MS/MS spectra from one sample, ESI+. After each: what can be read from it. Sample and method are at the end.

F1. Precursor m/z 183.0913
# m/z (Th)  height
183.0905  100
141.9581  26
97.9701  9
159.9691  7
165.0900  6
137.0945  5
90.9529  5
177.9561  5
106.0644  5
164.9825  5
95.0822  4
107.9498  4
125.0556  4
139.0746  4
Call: Ion formula probably C12H11N2+. This spectrum alone may not be enough to confirm it. RT = 2.8 min

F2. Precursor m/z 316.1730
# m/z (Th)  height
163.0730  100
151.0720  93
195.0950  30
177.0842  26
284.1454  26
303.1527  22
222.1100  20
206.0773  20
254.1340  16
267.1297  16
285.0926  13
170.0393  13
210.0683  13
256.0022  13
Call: Losses from the precursor: CH4O to 284.1454. Formula: undetermined. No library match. RT = 2.8 min

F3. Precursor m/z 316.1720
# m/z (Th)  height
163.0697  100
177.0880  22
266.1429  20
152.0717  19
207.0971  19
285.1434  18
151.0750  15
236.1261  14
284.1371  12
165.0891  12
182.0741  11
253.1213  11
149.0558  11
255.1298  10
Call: Formula: undetermined. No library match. RT = 2.8 min

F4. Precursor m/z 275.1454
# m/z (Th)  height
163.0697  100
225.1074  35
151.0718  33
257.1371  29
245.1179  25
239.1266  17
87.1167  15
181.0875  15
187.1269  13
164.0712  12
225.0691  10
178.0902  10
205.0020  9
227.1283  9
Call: By mass alone: 87.1167 C6H15+. Formula: undetermined. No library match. RT = 2.8 min

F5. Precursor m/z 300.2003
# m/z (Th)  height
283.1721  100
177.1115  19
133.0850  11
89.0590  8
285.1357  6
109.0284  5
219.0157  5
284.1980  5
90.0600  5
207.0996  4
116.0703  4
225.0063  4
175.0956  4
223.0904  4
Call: Losses from the precursor: NH3 to 283.1721. By mass alone: 89.0590 C4H9O2+. Formula: undetermined. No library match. RT = 2.9 min

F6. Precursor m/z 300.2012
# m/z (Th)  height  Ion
283.1735  100  C12H27O7+
89.0584  31  C4H9O2+
133.0838  19
300.2014  9  C12H30NO7+ (precursor)
284.1862  7
267.1318  6
283.2101  6
285.1855  5
275.1039  4
177.1049  4
178.1103  4
281.1373  3
195.0965  3
258.2504  3
Call: Ion formula probably C12H30NO7+. This ion alone may not settle the call. RT = 2.9 min

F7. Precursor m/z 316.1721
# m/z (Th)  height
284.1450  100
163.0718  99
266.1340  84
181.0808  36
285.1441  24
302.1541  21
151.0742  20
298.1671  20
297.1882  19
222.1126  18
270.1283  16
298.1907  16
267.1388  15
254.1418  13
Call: Losses from the precursor: CH4O to 284.1450, C2H6O to 270.1283. Formula: undetermined. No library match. RT = 2.9 min

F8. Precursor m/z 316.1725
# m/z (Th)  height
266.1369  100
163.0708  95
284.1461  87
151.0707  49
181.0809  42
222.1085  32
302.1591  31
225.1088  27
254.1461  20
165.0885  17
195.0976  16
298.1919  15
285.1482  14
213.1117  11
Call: Losses from the precursor: CH4O to 284.1461, C3H9NO2 to 225.1088. Formula: undetermined. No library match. RT = 3.0 min

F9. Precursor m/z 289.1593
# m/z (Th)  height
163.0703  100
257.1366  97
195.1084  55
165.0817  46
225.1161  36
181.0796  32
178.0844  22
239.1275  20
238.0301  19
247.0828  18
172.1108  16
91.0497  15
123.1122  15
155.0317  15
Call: Formula: undetermined. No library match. RT = 3.0 min

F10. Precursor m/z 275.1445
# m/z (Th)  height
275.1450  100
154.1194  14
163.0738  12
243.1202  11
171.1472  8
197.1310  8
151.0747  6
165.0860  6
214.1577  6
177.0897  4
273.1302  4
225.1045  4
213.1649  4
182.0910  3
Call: Formula: undetermined. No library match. RT = 3.1 min

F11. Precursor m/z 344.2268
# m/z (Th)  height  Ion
327.2000  100  C14H31O8+
89.0584  16  C4H9O2+
133.0852  16  C6H13O3+
344.2271  12  C14H34NO8+ (precursor)
328.2029  10
253.1408  10
281.0302  9
191.0653  9
197.1323  9
230.0784  8
293.1440  8
201.0110  7
259.1082  7
177.1072  7
Call: [M+NH4]+ of C14H30O8; best candidate, uncertain: heptaethylene glycol, OCCOCCOCCOCCOCCOCCOCCO. RT = 3.1 min.
Structure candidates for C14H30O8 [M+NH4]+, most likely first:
heptaethylene glycol, OCCOCCOCCOCCOCCOCCOCCO 62%
none of these 38%

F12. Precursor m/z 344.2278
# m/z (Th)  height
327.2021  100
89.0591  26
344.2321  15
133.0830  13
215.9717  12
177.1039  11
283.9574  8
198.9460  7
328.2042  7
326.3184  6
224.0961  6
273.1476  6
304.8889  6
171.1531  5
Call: Composition C14H34NO8+; not identified further. A better scan would help confirm this. RT = 3.1 min

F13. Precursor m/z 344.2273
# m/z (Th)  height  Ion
327.1997  100  C14H31O8+
89.0586  31  C4H9O2+
344.2313  27
133.0844  14  C6H13O3+
177.1089  13
328.2135  12
239.1519  8
329.2042  7
221.1810  6
231.0767  6
281.1322  5
305.1512  5
333.0795  5
97.0625  5
Call: Ion formula probably C14H34NO8+. This ion alone may not settle the call. RT = 3.1 min

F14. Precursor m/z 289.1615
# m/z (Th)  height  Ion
163.0730  100  C8H9N3O+•
165.0876  46  C8H11N3O+•
151.0714  42
195.0981  42  C7H11N6O+
225.1076  40  C8H13N6O2+
257.1339  38  C9H17N6O3+
239.1278  17
207.1002  16
227.1274  12
164.0712  11
181.0826  10
177.0878  7  C7H9N6+
182.0782  5
258.1337  4
Call: Ion C10H21N6O4+, likely [M+H]+ of C10H20N6O4; structure open. RT = 3.2 min.
Structure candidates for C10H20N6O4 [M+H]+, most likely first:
COCNc1nc(NCOC)nc(N(CO)COC)n1 33%
COCN(CO)c1nc(N)nc(N(COC)COC)n1 23%
none of these 44%

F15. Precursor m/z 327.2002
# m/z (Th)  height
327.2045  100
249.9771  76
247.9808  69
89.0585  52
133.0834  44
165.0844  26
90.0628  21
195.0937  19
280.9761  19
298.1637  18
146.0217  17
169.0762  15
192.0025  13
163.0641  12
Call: By mass alone: 89.0585 C4H9O2+. Formula: undetermined. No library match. RT = 3.2 min

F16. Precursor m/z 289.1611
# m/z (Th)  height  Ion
163.0720  100  C8H9N3O+•
165.0880  48  C8H11N3O+•
195.0959  48
257.1322  47
225.1095  42
151.0711  37
239.1240  20  C9H15N6O2+
227.1225  12  C8H15N6O2+
181.0795  10
258.1319  10
226.1131  8
177.0949  7
164.0812  6  C8H10N3O+
223.0589  6
Call: Ion C10H21N6O4+, likely [M+H]+ of C10H20N6O4; structure open. Likely class: Organooxygen compounds. RT = 3.2 min.
Structure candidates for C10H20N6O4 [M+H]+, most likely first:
COCNc1nc(NCOC)nc(N(CO)COC)n1 33%
COCN(CO)c1nc(N)nc(N(COC)COC)n1 23%
none of these 44%

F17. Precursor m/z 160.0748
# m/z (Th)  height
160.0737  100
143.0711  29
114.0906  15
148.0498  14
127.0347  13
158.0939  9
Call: Ion formula probably C10H10NO+. A better scan would help confirm this. RT = 3.2 min

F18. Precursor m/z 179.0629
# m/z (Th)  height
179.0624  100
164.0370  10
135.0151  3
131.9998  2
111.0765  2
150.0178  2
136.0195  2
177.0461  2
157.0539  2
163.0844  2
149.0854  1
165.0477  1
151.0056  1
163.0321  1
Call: Ion formula probably C9H11N2S+. This spectrum alone may not be enough to confirm it. RT = 3.3 min

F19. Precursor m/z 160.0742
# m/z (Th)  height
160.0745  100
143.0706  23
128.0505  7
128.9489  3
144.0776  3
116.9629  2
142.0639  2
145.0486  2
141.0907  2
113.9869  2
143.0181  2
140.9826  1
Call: By mass alone: 142.0639 C10H8N+. Formula: undetermined. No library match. RT = 3.4 min

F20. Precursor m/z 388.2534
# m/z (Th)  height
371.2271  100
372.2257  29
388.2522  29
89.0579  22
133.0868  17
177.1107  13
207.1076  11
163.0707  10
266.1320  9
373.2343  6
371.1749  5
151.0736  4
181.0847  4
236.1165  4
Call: Composition C16H38NO9+; not identified further. A better scan would help confirm this. RT = 3.4 min

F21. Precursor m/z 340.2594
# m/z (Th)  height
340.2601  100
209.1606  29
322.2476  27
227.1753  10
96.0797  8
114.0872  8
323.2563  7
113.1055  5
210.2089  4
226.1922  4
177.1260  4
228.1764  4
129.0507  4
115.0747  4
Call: Losses from the precursor: H2O to 322.2476. By mass alone: 115.0747 C6H11O2+, 96.0797 C6H10N+. Formula: undetermined. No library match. RT = 3.4 min

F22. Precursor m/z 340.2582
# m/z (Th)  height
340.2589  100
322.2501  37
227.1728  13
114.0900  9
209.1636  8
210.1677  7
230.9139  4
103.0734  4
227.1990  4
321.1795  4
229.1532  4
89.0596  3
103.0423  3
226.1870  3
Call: By mass alone: 89.0596 C4H9O2+. Formula: undetermined. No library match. RT = 3.4 min

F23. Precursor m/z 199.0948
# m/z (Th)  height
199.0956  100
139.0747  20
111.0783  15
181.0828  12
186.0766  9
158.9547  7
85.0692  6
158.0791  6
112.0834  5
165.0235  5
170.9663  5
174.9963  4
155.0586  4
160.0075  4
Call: Losses from the precursor: H2O to 181.0828. By mass alone: 139.0747 C8H11O2+. Formula: undetermined. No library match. RT = 3.5 min

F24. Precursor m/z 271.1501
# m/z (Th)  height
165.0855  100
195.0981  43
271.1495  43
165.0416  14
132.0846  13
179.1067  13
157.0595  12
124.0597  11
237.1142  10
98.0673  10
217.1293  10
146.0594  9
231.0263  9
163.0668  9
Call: Formula: undetermined. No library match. RT = 3.5 min

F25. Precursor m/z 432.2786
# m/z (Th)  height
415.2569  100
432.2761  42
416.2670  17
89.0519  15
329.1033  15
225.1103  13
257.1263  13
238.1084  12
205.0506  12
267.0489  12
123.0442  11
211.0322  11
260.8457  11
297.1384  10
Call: Ion formula probably C18H42NO10+. A better scan would help confirm this. RT = 3.5 min

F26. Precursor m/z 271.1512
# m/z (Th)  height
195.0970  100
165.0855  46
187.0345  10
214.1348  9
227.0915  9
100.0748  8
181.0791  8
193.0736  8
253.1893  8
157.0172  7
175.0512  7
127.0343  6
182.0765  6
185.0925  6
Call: By mass alone: 100.0748 C5H10NO+. Formula: undetermined. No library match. RT = 3.5 min

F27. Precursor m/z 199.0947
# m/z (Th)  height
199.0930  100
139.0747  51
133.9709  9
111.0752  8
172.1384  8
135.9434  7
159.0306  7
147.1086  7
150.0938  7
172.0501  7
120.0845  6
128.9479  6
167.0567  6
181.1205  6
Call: By mass alone: 139.0747 C8H11O2+. Formula: undetermined. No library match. RT = 3.5 min

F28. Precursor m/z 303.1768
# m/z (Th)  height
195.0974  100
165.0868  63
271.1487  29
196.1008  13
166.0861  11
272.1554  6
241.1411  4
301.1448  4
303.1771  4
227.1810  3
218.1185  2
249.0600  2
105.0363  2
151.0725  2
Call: Ion formula probably C11H23N6O4+. A better scan would help confirm this. RT = 3.5 min

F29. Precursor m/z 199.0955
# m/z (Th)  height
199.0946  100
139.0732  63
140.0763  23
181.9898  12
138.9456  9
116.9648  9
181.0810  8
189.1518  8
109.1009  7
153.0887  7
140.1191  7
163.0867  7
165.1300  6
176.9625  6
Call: Composition C10H15O4+; not identified further. A better scan would help confirm this. RT = 3.5 min

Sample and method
Organism listed for the study: Sediment community
Instrument: maXis
Study design: Standards and controls accompanying a study of the metabolome of Belizean sediment. The runs include pure compound standards, a resin blank and sediment extracts made with different solvents.
Method: maXis
Material: sediment extract
Dataset: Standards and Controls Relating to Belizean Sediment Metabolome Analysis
